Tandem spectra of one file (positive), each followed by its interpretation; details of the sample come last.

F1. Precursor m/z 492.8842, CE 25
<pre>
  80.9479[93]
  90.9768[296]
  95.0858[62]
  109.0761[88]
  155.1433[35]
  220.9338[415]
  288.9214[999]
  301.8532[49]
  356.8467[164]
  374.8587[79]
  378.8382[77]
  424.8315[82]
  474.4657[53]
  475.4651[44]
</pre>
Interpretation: Likely inorganic or metal-containing ion. Retention time: 14 s.

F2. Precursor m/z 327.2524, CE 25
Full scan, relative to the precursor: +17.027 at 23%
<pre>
  80.9482[177]
  81.0702[239] C6H9+
  83.0860[199] C6H11+
  89.0600[407]
  90.9770[378]
  95.0859[321] C7H11+
  97.1014[214] C7H13+
  109.1012[244] C8H13+
  128.9536[197]
  129.9876[273]
  133.0858[381]
  217.1938[197]
  271.2263[309] C16H31O3+
  327.2533[999] C19H35O4+ precursor
</pre>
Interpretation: Best ion formula, uncertain: C19H35O4+. Retention time: 14 s.

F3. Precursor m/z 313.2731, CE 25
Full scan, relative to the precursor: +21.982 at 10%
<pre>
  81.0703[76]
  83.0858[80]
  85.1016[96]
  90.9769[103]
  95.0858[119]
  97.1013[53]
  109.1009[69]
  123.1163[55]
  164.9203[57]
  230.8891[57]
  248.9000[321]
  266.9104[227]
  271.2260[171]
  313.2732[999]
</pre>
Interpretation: Best ion formula, uncertain: C19H37O3+. This spectrum alone may not be enough to confirm it. Retention time: 15 s.

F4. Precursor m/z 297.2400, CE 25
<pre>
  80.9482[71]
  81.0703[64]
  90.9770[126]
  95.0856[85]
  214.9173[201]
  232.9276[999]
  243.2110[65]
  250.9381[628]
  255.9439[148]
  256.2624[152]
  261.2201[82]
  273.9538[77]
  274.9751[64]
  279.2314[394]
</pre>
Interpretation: Precursor loses H2O to 279.2314. Fragments with one fitting formula: 95.0856 C7H11+, 81.0703 C6H9+. The spectrum may be mixed. Retention time: 15 s.

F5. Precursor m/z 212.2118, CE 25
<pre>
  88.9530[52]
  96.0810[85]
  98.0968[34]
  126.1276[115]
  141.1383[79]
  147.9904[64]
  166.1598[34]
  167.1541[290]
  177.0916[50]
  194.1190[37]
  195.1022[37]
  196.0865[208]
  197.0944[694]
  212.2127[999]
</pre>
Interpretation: Best ion formula, uncertain: C12H26N3+. This spectrum alone may not be enough to confirm it. The spectrum may be mixed. Retention time: 15 s.

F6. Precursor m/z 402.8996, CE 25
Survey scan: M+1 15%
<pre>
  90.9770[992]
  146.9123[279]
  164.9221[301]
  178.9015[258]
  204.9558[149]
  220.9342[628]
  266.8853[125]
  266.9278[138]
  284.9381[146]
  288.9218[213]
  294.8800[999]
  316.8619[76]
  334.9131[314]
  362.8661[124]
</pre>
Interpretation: Likely inorganic or metal-containing ion. Retention time: 16 s.

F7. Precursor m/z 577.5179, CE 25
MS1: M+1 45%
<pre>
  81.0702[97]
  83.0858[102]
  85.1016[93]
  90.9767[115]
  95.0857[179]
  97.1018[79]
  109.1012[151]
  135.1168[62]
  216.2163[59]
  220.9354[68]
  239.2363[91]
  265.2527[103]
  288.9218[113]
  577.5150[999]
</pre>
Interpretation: Fragments with one fitting formula: 135.1168 C10H15+, 109.1012 C8H13+, 95.0857 C7H11+, 85.1016 C6H13+, 83.0858 C6H11+, 81.0702 C6H9+. Retention time: 16 s.

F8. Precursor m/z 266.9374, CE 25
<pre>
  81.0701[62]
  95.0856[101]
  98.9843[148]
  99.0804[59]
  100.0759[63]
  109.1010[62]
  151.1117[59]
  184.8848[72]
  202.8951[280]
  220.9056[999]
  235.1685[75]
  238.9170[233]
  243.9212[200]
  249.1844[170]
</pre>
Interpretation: Likely inorganic or metal-containing ion. A better scan would help confirm this. The spectrum may be mixed. Retention time: 16 s.

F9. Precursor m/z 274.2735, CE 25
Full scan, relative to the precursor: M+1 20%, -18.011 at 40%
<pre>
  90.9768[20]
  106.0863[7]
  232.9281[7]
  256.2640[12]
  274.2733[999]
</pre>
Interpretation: The ion is C16H36NO2+. Retention time: 17 s.

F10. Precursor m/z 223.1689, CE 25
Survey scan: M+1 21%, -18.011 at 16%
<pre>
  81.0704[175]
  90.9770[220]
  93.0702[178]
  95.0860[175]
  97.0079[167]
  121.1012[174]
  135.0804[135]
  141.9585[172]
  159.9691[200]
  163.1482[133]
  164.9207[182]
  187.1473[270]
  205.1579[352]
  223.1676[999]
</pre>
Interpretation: Precursor loses H2O to 205.1579, 2 H2O to 187.1473, C2H4O2 to 163.1482. Fragments with one fitting formula: 163.1482 C12H19+, 135.0804 C9H11O+, 121.1012 C9H13+, 95.0860 C7H11+, 93.0702 C7H9+, 81.0704 C6H9+. Retention time: 17 s.

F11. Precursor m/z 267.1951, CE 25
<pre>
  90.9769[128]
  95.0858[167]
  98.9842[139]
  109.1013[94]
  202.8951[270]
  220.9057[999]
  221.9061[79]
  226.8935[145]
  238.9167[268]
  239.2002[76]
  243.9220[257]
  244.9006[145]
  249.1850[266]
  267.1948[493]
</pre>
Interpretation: Best ion formula, uncertain: C16H27O3+. Another ion of the same compound would help confirm this. Much of the strong signal is not assigned to this ion. The spectrum may be mixed. Retention time: 17 s.

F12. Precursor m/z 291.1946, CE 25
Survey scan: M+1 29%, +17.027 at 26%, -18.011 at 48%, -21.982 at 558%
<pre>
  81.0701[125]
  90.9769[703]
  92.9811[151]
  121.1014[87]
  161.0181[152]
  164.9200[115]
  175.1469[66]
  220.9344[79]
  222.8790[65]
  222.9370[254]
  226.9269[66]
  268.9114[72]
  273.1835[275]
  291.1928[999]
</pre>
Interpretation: Fragments with one fitting formula: 121.1014 C9H13+, 81.0701 C6H9+. Retention time: 17 s.

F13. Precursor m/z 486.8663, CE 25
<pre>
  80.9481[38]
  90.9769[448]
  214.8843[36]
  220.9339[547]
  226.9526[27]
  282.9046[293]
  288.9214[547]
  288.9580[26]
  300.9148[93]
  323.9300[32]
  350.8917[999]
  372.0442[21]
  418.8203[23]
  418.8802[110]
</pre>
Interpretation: Likely inorganic or metal-containing ion. Retention time: 18 s.

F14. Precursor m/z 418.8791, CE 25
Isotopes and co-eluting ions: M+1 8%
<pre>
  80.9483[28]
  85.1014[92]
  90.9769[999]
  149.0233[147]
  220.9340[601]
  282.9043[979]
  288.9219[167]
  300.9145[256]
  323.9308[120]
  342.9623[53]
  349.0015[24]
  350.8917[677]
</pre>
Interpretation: Likely inorganic or metal-containing ion. Retention time: 18 s.

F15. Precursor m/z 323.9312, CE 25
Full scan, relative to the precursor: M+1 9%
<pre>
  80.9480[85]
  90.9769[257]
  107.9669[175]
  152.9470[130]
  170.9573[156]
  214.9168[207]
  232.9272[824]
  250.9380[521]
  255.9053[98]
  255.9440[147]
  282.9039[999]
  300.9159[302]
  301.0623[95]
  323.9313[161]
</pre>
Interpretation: Likely inorganic or metal-containing ion. Retention time: 18 s.

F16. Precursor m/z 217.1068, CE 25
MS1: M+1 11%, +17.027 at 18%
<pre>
  80.9482[485]
  89.0600[69] C4H9O2+
  90.9770[160]
  101.0595[41] C5H9O2+
  111.0442[256] C6H7O2+
  121.1008[35] C9H13+
  129.0546[94] C6H9O3+
  133.1010[61]
  143.0701[51] C7H11O3+
  147.1163[43]
  155.0699[687] C8H11O3+
  173.0806[612] C8H13O4+
  199.0956[101] C10H15O4+
  217.1062[999] C10H17O5+ precursor
</pre>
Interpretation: Likely formula C10H16O5 ([M+H]+, ion C10H17O5+). Retention time: 18 s.
Chance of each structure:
- Lactone G (AA-DEG), O=C1CCCCC(=O)OCCOCCO1 as [M+H]+ 0.29
- bis(2-hydroxyethyl) hexanedioate, O=C(CCCCC(=O)OCCO)OCCO as [M+H-H2O]+ 0.05
- other 0.66

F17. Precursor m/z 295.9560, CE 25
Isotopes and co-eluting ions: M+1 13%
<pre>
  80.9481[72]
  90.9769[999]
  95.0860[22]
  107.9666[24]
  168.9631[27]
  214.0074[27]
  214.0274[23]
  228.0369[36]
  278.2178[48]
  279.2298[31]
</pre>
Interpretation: Likely inorganic or metal-containing ion. Retention time: 18 s.

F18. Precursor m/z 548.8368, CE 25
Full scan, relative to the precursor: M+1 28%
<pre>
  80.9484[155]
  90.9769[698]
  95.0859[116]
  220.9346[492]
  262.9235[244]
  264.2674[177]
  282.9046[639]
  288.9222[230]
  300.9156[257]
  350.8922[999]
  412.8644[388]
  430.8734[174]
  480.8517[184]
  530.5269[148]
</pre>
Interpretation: Likely inorganic or metal-containing ion. Retention time: 19 s.

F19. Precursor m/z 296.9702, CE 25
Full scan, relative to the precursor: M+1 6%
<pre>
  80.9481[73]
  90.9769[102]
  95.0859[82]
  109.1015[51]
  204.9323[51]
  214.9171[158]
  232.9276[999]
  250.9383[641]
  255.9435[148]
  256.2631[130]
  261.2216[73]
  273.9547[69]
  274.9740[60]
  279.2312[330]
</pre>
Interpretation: Fragments with one fitting formula: 95.0859 C7H11+. Retention time: 19 s.

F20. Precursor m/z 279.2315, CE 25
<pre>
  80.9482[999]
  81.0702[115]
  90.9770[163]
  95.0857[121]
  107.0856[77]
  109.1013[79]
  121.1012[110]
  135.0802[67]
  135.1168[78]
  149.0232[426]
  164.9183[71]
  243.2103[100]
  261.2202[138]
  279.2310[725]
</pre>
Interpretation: The ion is C18H31O2+. The spectrum may be mixed. Retention time: 19 s.

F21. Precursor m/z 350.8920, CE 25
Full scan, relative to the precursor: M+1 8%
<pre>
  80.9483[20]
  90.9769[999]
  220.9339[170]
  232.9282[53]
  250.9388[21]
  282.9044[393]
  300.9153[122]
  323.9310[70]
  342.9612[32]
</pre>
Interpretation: Likely inorganic or metal-containing ion. Retention time: 19 s.

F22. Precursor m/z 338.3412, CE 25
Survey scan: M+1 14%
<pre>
  80.9480[67]
  81.0701[91] C6H9+
  83.0858[133] C6H11+
  90.9768[76]
  95.0856[87] C7H11+
  97.1013[159] C7H13+
  109.1016[110] C8H13+
  111.1171[117] C8H15+
  121.1008[65] C9H13+
  135.1172[123] C10H15+
  213.7744[80]
  303.3043[220] C22H39+
  321.3147[230] C22H41O+
  338.3409[999] C22H44NO+ precursor
</pre>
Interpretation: Likely formula C22H43NO ([M+H]+, ion C22H44NO+). Class: Fatty Acyls. Retention time: 19 s.

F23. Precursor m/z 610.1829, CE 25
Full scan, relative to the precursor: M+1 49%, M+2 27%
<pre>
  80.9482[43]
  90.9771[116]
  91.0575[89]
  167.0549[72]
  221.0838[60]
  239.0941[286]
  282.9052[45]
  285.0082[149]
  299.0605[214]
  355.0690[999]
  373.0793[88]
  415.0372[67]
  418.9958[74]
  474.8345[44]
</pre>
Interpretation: Likely siloxane background ion. Retention time: 19 s.

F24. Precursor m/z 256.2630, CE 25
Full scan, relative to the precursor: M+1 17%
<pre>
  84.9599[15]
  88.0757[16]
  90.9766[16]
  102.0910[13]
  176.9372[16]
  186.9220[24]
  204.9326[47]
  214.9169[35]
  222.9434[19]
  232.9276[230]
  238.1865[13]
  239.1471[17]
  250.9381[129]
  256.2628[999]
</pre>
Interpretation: The ion is C16H34NO+. Another ion of the same compound would help confirm this. Retention time: 19 s.

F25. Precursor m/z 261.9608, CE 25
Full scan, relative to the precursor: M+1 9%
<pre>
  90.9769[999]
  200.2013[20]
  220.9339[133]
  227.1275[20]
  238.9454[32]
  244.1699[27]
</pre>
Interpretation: Likely inorganic or metal-containing ion. Retention time: 19 s.

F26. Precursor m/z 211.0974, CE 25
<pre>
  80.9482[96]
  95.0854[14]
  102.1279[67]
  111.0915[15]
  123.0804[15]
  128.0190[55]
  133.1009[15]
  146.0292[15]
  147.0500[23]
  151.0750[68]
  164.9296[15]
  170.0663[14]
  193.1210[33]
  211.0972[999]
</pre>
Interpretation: Best ion formula, uncertain: C11H15O4+. Retention time: 19 s.

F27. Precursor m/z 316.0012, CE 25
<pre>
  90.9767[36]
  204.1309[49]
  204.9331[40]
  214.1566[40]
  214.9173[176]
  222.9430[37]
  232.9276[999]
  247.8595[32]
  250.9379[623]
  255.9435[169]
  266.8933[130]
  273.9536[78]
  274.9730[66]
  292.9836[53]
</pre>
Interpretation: Likely inorganic or metal-containing ion. Retention time: 20 s.

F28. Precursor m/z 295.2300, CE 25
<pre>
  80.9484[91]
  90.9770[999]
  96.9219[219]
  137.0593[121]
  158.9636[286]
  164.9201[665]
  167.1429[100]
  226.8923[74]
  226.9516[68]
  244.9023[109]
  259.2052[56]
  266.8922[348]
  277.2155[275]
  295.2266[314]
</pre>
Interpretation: No annotation. Retention time: 20 s.

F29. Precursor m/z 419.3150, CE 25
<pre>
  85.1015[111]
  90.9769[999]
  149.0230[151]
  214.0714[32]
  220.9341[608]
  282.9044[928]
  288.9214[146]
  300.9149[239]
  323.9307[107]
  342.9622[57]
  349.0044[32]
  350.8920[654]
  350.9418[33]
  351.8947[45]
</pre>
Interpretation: The ion is C26H43O4+. Much of the strong signal is not assigned to this ion. The spectrum may be mixed. Retention time: 20 s.

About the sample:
Sample origin: Homo sapiens
Acquired on: ABI Sciex 6600 TripleTOF
Material: Cultured cells
Genotype: wild type
Strain: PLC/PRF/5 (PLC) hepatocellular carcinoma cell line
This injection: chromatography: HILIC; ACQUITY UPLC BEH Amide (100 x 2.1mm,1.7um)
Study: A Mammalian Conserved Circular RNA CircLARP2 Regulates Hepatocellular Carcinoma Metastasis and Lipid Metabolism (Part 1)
